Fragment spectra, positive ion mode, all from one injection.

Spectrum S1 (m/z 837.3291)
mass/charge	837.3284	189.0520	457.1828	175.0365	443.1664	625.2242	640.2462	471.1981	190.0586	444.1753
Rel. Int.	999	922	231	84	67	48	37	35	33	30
ion	C42H54NaO16+ precursor	C9H10NaO3+	C23H30NaO8+	C8H8NaO3+	-	C31H38NaO12+	-	-	-	-
ID: Ion C42H54NaO16+, likely [M+Na]+ of C42H54O16; structure open. Energy setting: 27.5.

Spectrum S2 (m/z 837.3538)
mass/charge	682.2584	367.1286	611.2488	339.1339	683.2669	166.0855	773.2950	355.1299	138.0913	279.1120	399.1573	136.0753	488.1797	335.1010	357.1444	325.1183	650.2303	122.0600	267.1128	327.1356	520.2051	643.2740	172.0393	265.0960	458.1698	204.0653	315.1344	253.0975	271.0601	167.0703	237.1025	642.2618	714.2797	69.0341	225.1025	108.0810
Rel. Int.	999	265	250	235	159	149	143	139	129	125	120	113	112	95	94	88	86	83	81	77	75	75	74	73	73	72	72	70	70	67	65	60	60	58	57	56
ion	C34H40N3O12+ loss of C8H13NO2	C20H19N2O5+	-	C19H19N2O4+	C34H41N3O12+•	-	C41H45N2O13+ loss of CH8N2O	C19H19N2O5+	C8H12NO+	C17H15N2O2+	C21H23N2O6+	C8H10NO+	C24H28N2O9+•	-	C19H21N2O5+	C18H17N2O4+	-	C7H8NO+	C16H15N2O2+	C18H19N2O4+	-	-	C10H6NO2+	-	C26H24N3O5+	C11H10NO3+	C17H19N2O4+	C15H13N2O2+	C15H11O5+	C9H11O3+	C15H13N2O+	C39H36N3O6+ loss of C3H17NO8	-	C4H5O+	C14H13N2O+	C7H10N+
ID: Ion C42H53N4O14+, likely [M+H]+ of C42H52N4O14; structure open. Energy setting: 27.5.

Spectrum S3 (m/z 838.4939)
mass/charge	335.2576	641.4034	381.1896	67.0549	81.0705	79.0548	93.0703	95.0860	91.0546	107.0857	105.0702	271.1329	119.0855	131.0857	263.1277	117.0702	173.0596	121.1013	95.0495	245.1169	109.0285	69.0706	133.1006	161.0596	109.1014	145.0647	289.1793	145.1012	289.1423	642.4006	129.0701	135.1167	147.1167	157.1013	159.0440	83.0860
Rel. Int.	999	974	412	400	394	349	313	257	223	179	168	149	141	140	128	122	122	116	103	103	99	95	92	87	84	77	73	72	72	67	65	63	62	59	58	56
ion	C21H35O3+	C38H57O8+ loss of C6H15NO6	C20H29O7+	C5H7+	C6H9+	C6H7+	C7H9+	C7H11+	C7H7+	C8H11+	C8H9+	C17H19O3+	C9H11+	C10H11+	C15H19O4+	C9H9+	C11H9O2+	C9H13+	C6H7O+	C15H17O3+	C6H5O2+	C5H9+	C10H13+	C10H9O2+	C8H13+	C10H9O+	C18H25O3+	C11H13+	-	C37H56NO8+ loss of C7H16O6	C10H9+	C10H15+	C11H15+	C12H13+	C10H7O2+	C6H11+
ID: Ion formula probably C44H72NO14+. Energy setting: 27.5.

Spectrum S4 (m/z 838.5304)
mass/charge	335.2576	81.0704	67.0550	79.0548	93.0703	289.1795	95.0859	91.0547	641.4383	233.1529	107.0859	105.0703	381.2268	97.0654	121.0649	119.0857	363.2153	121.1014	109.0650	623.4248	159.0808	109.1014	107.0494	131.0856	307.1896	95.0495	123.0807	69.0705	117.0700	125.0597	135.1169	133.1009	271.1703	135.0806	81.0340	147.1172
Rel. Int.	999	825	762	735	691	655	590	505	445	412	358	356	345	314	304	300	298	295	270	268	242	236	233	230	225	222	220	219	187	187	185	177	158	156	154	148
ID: Fragments with one fitting formula: 147.1172 C11H15+, 135.1169 C10H15+, 135.0806 C9H11O+, 133.1009 C10H13+, 131.0856 C10H11+, 125.0597 C7H9O2+, 123.0807 C8H11O+, 121.1014 C9H13+, 121.0649 C8H9O+, 119.0857 C9H11+, 117.0700 C9H9+, 109.1014 C8H13+, 109.0650 C7H9O+, 107.0859 C8H11+, 107.0494 C7H7O+, 105.0703 C8H9+, 97.0654 C6H9O+, 95.0859 C7H11+, 95.0495 C6H7O+, 93.0703 C7H9+, 91.0547 C7H7+, 81.0704 C6H9+, 81.0340 C5H5O+, 79.0548 C6H7+, 69.0705 C5H9+, 67.0550 C5H7+. No confident formula. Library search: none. Energy setting: 27.5.

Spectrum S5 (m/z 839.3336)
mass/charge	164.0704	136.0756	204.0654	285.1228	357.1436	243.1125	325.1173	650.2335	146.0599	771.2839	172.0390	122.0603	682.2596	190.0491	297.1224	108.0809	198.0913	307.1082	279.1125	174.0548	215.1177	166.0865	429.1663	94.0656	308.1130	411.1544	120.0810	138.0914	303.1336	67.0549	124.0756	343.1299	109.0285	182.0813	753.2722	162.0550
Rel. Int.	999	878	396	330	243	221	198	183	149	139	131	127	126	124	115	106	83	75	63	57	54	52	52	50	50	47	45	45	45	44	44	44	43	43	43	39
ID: Fragments with one fitting formula: 122.0603 C7H8NO+, 108.0809 C7H10N+. No confident formula. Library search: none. Energy setting: 27.5.

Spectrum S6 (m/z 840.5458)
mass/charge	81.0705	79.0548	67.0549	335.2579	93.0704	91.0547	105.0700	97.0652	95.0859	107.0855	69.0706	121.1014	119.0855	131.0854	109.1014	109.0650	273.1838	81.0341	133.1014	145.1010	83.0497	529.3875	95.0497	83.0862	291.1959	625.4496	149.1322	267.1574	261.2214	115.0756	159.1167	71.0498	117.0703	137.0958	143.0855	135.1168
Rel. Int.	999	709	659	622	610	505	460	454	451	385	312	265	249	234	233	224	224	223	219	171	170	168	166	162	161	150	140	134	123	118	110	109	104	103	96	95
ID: Fragments with one fitting formula: 159.1167 C12H15+, 149.1322 C11H17+, 145.1010 C11H13+, 143.0855 C11H11+, 135.1168 C10H15+, 133.1014 C10H13+, 131.0854 C10H11+, 121.1014 C9H13+, 119.0855 C9H11+, 117.0703 C9H9+, 115.0756 C6H11O2+, 109.1014 C8H13+, 109.0650 C7H9O+, 107.0855 C8H11+, 105.0700 C8H9+, 97.0652 C6H9O+, 95.0859 C7H11+, 95.0497 C6H7O+, 93.0704 C7H9+, 91.0547 C7H7+, 83.0862 C6H11+, 83.0497 C5H7O+, 81.0705 C6H9+, 81.0341 C5H5O+, 79.0548 C6H7+, 71.0498 C4H7O+, 69.0706 C5H9+, 67.0549 C5H7+. No confident formula. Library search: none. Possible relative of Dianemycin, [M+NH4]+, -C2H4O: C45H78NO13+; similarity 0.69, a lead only. Energy setting: 27.5.

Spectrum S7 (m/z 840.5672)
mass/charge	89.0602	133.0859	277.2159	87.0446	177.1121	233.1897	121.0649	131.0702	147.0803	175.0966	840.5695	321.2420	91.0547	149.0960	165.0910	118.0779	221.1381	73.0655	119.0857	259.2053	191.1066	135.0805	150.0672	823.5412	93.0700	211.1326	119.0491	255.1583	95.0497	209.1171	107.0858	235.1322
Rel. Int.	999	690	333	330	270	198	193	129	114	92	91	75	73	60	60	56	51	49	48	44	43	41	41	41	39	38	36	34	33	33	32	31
ion	C4H9O2+	C6H13O3+	C18H29O2+	C4H7O2+	C8H17O4+	C16H25O+	C8H9O+	C6H11O3+	C10H11O+	C8H15O4+	C42H82NO15+ precursor	C20H33O3+	C7H7+	C10H13O+	C10H13O2+	-	C10H21O5+	C4H9O+	C9H11+	C18H27O+	C12H15O2+	C9H11O+	-	C42H79O15+ loss of NH3	-	-	-	-	-	-	-	-
ID: Ion C42H82NO15+, likely [M+NH4]+ of C42H78O15; structure open. Energy setting: 27.5.
Candidates for C42H78O15 [M+NH4]+, with the chance of each: Triton X-100.14, CC(C)(C)CC(C)(C)c1ccc(OCCOCCOCCOCCOCCOCCOCCOCCOCCOCCOCCOCCOCCOCCO)cc1 (30%); CCCCCCCCc1ccc(OCCOCCOCCOCCOCCOCCOCCOCCOCCOCCOCCOCCOCCOCCO)cc1 (15%); other (55%)

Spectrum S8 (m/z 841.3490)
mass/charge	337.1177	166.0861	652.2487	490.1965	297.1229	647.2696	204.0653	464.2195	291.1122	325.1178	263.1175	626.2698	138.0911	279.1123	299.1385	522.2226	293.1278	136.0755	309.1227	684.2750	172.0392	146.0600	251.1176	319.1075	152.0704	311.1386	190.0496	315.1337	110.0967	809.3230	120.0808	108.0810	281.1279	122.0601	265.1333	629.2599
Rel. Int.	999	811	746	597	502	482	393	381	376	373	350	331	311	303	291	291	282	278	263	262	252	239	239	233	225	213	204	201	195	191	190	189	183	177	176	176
ion	C19H17N2O4+	C9H12NO2+	-	C27H28N3O6+	C17H17N2O3+	-	C11H10NO3+	C26H30N3O5+	C18H15N2O2+	C18H17N2O4+	C17H15N2O+	C32H40N3O10+	C8H12NO+	C17H15N2O2+	C17H19N2O3+	C28H32N3O7+	C18H17N2O2+	C8H10NO+	C18H17N2O3+	C34H42N3O12+ loss of C7H11NO3	C10H6NO2+	C9H8NO+	C16H15N2O+	C19H15N2O3+	C8H10NO2+	C18H19N2O3+	C10H8NO3+	C17H19N2O4+	C7H12N+	C40H49N4O14+ loss of CH4O	C8H10N+	C7H10N+	C17H17N2O2+	C7H8NO+	C17H17N2O+	-
ID: [M+H]+ of C41H52N4O15; a weak lead is COC(=O)C1C(=O)c2c([nH]c(Cc3[nH]c(C=O)c(C)c3CCOC3OC(CO)C(O)C(O)C3O)c2C)C1c1[nH]c(CC2NC(=O)C(C(O)CO)=C2C)c(C)c1CCC(=O)O or something close to it. Class: Tetrapyrroles and derivatives. Energy setting: 27.5.
Candidates for C41H52N4O15 [M+H]+, with the chance of each: COC(=O)C1C(=O)c2c([nH]c(Cc3[nH]c(C=O)c(C)c3CCOC3OC(CO)C(O)C(O)C3O)c2C)C1c1[nH]c(CC2NC(=O)C(C(O)CO)=C2C)c(C)c1CCC(=O)O (54%); COC(=O)C1C(=O)c2c([nH]c(Cc3[nH]c(C=O)c(C)c3CCO)c2C)C1c1[nH]c(CC2NC(=O)C(C(O)CO)=C2C)c(C)c1CCC(=O)OC1OC(CO)C(O)C(O)C1O (in silico) (3%); other (43%)

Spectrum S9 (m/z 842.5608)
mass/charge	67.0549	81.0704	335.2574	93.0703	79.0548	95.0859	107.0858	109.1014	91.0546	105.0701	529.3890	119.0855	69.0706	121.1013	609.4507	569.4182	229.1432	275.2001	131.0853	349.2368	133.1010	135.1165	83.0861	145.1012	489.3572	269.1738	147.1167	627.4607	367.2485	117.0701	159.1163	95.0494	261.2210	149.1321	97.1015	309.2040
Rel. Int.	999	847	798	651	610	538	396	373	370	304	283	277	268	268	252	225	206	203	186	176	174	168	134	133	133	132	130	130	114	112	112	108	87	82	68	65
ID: Fragments with one fitting formula: 159.1163 C12H15+, 149.1321 C11H17+, 147.1167 C11H15+, 145.1012 C11H13+, 135.1165 C10H15+, 133.1010 C10H13+, 131.0853 C10H11+, 121.1013 C9H13+, 119.0855 C9H11+, 117.0701 C9H9+, 109.1014 C8H13+, 107.0858 C8H11+, 105.0701 C8H9+, 97.1015 C7H13+, 95.0859 C7H11+, 95.0494 C6H7O+, 93.0703 C7H9+, 91.0546 C7H7+, 83.0861 C6H11+, 81.0704 C6H9+, 79.0548 C6H7+, 69.0706 C5H9+, 67.0549 C5H7+. No confident formula. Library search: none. Energy setting: 27.5.

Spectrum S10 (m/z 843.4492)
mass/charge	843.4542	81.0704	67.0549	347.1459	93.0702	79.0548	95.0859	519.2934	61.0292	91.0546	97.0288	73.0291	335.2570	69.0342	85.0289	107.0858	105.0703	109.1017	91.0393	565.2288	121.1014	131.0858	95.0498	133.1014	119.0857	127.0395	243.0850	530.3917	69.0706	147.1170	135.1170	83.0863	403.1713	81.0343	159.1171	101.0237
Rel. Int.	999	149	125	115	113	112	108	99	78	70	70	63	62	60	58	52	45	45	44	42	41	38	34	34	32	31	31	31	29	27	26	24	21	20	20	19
ion	C44H68NaO14+ precursor	C6H9+	C5H7+	C17H24NaO6+	C7H9+	C6H7+	C7H11+	-	C2H5O2+	C7H7+	C5H5O2+	C3H5O2+	-	C4H5O+	C4H5O2+	C8H11+	C8H9+	C8H13+	C3H7O3+	-	C9H13+	C10H11+	C6H7O+	C10H13+	C9H11+	C6H7O3+	C9H16NaO6+	-	C5H9+	C11H15+	C10H15+	C6H11+	-	C5H5O+	C12H15+	C4H5O3+
ID: Ion formula probably C44H68NaO14+. Energy setting: 27.5.

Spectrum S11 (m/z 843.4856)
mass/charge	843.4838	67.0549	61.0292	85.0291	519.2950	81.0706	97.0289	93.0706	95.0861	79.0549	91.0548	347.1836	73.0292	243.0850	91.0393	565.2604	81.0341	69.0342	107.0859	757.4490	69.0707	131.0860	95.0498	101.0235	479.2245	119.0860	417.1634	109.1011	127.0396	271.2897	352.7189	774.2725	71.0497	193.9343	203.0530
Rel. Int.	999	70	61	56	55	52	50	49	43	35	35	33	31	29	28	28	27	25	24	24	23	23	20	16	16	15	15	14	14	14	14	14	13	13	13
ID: Fragments with one fitting formula: 131.0860 C10H11+, 127.0396 C6H7O3+, 119.0860 C9H11+, 109.1011 C8H13+, 107.0859 C8H11+, 101.0235 C4H5O3+, 97.0289 C5H5O2+, 95.0861 C7H11+, 95.0498 C6H7O+, 93.0706 C7H9+, 91.0548 C7H7+, 91.0393 C3H7O3+, 85.0291 C4H5O2+, 81.0706 C6H9+, 81.0341 C5H5O+, 79.0549 C6H7+, 73.0292 C3H5O2+, 71.0497 C4H7O+, 69.0707 C5H9+, 69.0342 C4H5O+, 67.0549 C5H7+, 61.0292 C2H5O2+. No confident formula. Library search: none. Energy setting: 27.5.

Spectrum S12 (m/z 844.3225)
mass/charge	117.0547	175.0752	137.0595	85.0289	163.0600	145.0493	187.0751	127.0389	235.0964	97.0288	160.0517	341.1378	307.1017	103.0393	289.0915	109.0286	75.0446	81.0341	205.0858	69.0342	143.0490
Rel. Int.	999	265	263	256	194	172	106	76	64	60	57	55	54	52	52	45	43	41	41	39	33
ion	C5H9O3+	C11H11O2+	C8H9O2+	C4H5O2+	C6H11O5+	C6H9O4+	C12H11O2+	C6H7O3+	C13H15O4+	C5H5O2+	-	C20H21O5+	C12H19O9+	C4H7O3+	C12H17O8+	C6H5O2+	C3H7O2+	C5H5O+	C12H13O3+	-	-
ID: Ion formula probably C38H54NO20+. Energy setting: 27.5.

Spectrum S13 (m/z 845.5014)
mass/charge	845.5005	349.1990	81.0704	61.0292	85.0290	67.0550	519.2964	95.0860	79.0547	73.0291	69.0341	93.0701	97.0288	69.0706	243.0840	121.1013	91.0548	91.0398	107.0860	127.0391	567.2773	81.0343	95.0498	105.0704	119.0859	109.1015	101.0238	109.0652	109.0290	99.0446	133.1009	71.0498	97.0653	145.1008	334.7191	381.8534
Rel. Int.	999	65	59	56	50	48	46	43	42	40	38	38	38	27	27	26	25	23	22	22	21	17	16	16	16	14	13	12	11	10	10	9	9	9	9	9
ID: Fragments with one fitting formula: 145.1008 C11H13+, 133.1009 C10H13+, 127.0391 C6H7O3+, 121.1013 C9H13+, 119.0859 C9H11+, 109.1015 C8H13+, 109.0652 C7H9O+, 109.0290 C6H5O2+, 107.0860 C8H11+, 105.0704 C8H9+, 101.0238 C4H5O3+, 99.0446 C5H7O2+, 97.0653 C6H9O+, 97.0288 C5H5O2+, 95.0860 C7H11+, 95.0498 C6H7O+, 93.0701 C7H9+, 91.0548 C7H7+, 91.0398 C3H7O3+, 85.0290 C4H5O2+, 81.0704 C6H9+, 81.0343 C5H5O+, 79.0547 C6H7+, 73.0291 C3H5O2+, 71.0498 C4H7O+, 69.0706 C5H9+, 69.0341 C4H5O+, 67.0550 C5H7+, 61.0292 C2H5O2+. No confident formula. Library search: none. Energy setting: 27.5.

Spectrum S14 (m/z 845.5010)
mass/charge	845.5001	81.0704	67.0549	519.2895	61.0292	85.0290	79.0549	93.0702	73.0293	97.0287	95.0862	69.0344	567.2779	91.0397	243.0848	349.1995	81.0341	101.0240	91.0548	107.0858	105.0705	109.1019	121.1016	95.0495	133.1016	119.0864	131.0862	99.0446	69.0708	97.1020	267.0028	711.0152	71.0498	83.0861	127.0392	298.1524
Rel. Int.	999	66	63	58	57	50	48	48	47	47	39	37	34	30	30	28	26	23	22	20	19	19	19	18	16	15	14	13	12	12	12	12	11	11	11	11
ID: Fragments with one fitting formula: 133.1016 C10H13+, 131.0862 C10H11+, 127.0392 C6H7O3+, 121.1016 C9H13+, 119.0864 C9H11+, 109.1019 C8H13+, 107.0858 C8H11+, 105.0705 C8H9+, 101.0240 C4H5O3+, 99.0446 C5H7O2+, 97.1020 C7H13+, 97.0287 C5H5O2+, 95.0862 C7H11+, 95.0495 C6H7O+, 93.0702 C7H9+, 91.0548 C7H7+, 91.0397 C3H7O3+, 85.0290 C4H5O2+, 83.0861 C6H11+, 81.0704 C6H9+, 81.0341 C5H5O+, 79.0549 C6H7+, 73.0293 C3H5O2+, 71.0498 C4H7O+, 67.0549 C5H7+, 61.0292 C2H5O2+. No confident formula. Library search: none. Energy setting: 27.5.

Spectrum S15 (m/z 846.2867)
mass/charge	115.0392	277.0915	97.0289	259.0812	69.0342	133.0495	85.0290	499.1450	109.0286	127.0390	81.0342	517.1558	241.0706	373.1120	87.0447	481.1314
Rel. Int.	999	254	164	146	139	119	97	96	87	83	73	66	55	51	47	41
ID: Fragments with one fitting formula: 127.0390 C6H7O3+, 115.0392 C5H7O3+, 109.0286 C6H5O2+, 97.0289 C5H5O2+, 85.0290 C4H5O2+, 81.0342 C5H5O+, 69.0342 C4H5O+. No confident formula. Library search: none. Energy setting: 27.5.

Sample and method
Organism listed for the study: Clematis chinensis
Acquired on: Q Exactive
Dataset: Reference metabolome of Clematis chinensis, several tissues, redundant spectra removed
